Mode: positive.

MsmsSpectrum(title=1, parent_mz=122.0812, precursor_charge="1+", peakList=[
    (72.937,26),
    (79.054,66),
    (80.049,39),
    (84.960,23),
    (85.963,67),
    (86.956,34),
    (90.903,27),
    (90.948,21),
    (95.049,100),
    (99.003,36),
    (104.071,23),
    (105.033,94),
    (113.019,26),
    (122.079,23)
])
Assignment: The ion is C4H12NO3+. Another ion of the same compound would help confirm this. Much of the strong signal is not assigned to this ion. Retention 1.4 min.

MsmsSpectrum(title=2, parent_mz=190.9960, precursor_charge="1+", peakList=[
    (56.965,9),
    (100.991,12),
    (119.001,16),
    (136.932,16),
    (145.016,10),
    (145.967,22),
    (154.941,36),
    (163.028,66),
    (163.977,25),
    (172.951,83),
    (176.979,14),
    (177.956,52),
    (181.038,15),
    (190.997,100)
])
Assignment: Likely inorganic or metal-containing ion. A better scan would help confirm this. Estimated probability 0.78. Retention 1.4 min.

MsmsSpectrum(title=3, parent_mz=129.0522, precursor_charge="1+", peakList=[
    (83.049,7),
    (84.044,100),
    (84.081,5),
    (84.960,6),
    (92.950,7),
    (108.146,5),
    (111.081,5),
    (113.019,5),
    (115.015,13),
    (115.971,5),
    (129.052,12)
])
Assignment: Tentative composition C4H10NaO3+. This spectrum alone may not be enough to confirm it. Much of the strong signal is not assigned to this ion. Retention 1.5 min.

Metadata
Sample origin: Mus musculus
MS platform: Q Exactive HF
Run details: material: pancreatic islets
Dataset: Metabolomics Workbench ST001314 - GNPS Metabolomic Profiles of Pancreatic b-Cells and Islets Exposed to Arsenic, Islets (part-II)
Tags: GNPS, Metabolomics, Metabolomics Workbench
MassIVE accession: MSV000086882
